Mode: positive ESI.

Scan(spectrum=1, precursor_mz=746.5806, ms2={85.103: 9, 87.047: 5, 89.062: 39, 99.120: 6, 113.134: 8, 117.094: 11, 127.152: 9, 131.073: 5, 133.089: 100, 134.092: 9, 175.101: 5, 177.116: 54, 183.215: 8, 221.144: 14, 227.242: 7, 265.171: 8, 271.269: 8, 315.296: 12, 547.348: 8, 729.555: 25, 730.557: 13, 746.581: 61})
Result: Precursor loses NH3 to 729.555. Small ions: 113.134 C8H17+, 85.103 C6H13+. No formula scored well. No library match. Elutes at 7.3 min.

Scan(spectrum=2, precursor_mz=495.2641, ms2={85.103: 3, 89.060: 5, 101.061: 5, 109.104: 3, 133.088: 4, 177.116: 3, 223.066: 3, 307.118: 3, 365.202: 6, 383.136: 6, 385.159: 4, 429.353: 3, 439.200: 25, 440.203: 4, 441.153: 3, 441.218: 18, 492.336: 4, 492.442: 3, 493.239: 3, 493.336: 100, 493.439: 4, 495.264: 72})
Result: Ion formula probably C30H40O4P+. This scan alone may not settle the call. Elutes at 8.1 min.

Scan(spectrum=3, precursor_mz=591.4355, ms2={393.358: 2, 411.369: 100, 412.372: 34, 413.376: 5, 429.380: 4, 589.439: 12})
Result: Precursor loses C6H12O6 to 411.369. Ranked ion formulas (unconfirmed): C29H59N4O8+ 0.09. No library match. Elutes at 8.0 min.

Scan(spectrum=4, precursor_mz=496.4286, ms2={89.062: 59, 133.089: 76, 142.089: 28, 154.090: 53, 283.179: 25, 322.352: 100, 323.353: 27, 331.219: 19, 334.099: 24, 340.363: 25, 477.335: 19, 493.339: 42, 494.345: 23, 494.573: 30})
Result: Ion formula probably C26H58NO7+. This scan alone may not settle the call. Elutes at 7.9 min.

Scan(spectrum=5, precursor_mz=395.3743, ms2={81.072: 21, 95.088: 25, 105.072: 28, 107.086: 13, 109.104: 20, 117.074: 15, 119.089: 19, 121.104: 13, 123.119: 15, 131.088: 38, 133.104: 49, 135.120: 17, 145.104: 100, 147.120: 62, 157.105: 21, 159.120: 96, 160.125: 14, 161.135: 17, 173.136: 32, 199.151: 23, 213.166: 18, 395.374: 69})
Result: Small ions: 123.119 C9H15+, 95.088 C7H11+. No formula scored well. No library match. Elutes at 7.8 min.

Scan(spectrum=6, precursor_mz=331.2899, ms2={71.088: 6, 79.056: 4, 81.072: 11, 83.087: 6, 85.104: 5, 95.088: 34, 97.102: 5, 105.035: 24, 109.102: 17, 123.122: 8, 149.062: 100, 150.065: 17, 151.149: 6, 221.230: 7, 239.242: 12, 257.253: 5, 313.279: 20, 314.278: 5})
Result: Precursor loses H2O to 313.279. Small ions: 109.102 C8H13+, 83.087 C6H11+. No formula scored well. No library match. Elutes at 7.9 min.

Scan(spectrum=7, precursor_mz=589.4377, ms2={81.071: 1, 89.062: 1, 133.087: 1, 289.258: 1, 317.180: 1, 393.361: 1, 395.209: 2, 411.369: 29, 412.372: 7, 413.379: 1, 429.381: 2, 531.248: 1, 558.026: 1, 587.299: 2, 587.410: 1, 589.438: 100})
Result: Ion formula probably C30H62NaO9+. Another ion of the same compound would help confirm this. Elutes at 8.1 min.

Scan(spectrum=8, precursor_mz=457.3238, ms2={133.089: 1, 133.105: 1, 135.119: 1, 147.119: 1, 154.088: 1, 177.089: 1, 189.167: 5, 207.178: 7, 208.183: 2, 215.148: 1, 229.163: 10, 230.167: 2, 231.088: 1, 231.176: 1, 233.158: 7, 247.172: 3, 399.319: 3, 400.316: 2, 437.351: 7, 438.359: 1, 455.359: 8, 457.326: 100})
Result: The ion at 229.163 would be the monomer if this is a proton-bound dimer. Small ions: 135.119 C10H15+. No formula scored well. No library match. Elutes at 7.6 min.

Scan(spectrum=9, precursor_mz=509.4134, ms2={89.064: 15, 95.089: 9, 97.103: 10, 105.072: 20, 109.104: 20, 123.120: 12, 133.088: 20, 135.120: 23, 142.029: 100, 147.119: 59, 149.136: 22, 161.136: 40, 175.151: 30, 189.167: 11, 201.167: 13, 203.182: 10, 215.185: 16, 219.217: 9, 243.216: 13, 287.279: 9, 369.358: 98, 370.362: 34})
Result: Small ions: 97.103 C7H13+. No formula scored well. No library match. Elutes at 7.7 min.

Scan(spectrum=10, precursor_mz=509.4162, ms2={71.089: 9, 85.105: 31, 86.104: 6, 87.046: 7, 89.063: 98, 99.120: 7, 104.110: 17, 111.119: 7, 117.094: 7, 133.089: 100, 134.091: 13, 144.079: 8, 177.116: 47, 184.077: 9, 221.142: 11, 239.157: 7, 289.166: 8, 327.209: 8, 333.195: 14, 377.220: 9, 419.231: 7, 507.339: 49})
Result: Small ions: 111.119 C8H15+, 87.046 C4H7O2+. No formula scored well. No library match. Elutes at 7.3 min.

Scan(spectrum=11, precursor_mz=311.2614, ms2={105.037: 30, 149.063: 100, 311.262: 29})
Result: Ion formula probably C19H35O3+. Another ion of the same compound would help confirm this. Some main peaks are unassigned, so the spectrum may be mixed. Elutes at 7.7 min.

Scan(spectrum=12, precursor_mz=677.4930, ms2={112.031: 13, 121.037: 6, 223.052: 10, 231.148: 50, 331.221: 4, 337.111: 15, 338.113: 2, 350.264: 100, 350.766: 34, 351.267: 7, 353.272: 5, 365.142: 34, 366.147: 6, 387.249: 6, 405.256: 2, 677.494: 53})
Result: Ion formula probably C38H70NaO8+. Another ion of the same compound would help confirm this. Elutes at 7.9 min.

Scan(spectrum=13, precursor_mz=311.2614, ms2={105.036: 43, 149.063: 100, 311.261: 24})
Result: Ion formula probably C19H35O3+. Another ion of the same compound would help confirm this. Some main peaks are unassigned, so the spectrum may be mixed. Elutes at 7.7 min.

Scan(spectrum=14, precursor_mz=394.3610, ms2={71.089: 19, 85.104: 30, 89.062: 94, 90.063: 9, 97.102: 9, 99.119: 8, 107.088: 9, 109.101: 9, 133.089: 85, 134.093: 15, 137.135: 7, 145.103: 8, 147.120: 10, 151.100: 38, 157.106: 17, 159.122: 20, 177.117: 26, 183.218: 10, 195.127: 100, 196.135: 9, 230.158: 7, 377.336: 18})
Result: Precursor loses NH3 to 377.336. Small ions: 99.119 C7H15+, 97.102 C7H13+. No formula scored well. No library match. Elutes at 7.6 min.

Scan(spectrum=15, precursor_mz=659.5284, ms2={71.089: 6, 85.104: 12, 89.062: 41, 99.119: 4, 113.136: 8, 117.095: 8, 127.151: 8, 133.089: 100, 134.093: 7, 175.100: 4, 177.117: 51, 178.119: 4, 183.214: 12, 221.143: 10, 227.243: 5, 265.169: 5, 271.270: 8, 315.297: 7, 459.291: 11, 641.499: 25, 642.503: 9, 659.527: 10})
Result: Ion formula probably C39H72NaO6+. This spectrum alone may not be enough to confirm it. Some main peaks are unassigned, so the spectrum may be mixed. Elutes at 7.4 min.

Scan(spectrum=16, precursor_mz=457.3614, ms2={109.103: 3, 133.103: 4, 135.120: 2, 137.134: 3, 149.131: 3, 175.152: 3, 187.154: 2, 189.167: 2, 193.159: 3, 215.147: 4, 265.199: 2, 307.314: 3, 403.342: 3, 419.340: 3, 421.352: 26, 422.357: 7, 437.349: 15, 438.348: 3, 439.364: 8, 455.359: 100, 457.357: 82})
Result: Ion formula probably C30H47O3+. What was isolated is the M+2 isotope of that ion. Elutes at 8.1 min.

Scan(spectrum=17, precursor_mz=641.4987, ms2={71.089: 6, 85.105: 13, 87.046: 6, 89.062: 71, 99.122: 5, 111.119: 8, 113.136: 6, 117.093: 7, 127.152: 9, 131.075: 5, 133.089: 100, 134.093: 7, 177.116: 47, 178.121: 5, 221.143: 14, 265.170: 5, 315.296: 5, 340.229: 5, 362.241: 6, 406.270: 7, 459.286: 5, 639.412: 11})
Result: Small ions: 117.093 C6H13O2+, 111.119 C8H15+, 87.046 C4H7O2+. No formula scored well. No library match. Elutes at 7.3 min.

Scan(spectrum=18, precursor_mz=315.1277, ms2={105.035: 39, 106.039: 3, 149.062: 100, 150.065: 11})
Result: Ion formula probably C18H19O5+. Some main peaks are unassigned, so the spectrum may be mixed. Elutes at 8.1 min.

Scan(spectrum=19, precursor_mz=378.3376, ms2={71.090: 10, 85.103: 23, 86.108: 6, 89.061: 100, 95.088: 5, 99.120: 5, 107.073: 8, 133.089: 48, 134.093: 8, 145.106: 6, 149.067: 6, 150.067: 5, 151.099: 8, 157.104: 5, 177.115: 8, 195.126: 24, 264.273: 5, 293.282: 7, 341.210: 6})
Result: Small ions: 95.088 C7H11+, 89.061 C4H9O2+, 85.103 C6H13+. Commonly read as 89.061 (polyethylene glycol unit), though other structures fit. No formula scored well. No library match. Elutes at 7.6 min.

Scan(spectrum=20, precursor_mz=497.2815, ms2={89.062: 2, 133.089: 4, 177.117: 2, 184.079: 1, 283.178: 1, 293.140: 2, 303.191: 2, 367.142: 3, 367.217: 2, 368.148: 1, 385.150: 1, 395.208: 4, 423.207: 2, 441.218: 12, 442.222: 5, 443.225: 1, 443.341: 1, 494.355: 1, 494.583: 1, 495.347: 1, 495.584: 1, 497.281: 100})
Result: Precursor loses C4H8 to 441.218. Small ions: 89.062 C4H9O2+. Commonly read as 89.062 (polyethylene glycol unit), though other structures fit. No formula scored well. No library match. Elutes at 7.7 min.

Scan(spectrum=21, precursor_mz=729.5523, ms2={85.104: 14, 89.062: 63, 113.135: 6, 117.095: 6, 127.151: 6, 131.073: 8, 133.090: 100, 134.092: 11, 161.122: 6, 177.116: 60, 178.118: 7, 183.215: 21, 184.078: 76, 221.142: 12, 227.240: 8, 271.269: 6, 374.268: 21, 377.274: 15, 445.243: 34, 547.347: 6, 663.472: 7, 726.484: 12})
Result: Small ions: 113.135 C8H17+, 89.062 C4H9O2+. Commonly read as 89.062 (polyethylene glycol unit), though other structures fit. No formula scored well. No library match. Elutes at 7.6 min.

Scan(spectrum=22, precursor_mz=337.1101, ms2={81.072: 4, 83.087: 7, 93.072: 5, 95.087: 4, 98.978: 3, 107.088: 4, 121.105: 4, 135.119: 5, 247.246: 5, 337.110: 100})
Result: Ion formula probably C18H18NaO5+. Another ion of the same compound would help confirm this. Elutes at 8.0 min.

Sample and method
Species: Homo sapiens
MS platform: maXis
Preparation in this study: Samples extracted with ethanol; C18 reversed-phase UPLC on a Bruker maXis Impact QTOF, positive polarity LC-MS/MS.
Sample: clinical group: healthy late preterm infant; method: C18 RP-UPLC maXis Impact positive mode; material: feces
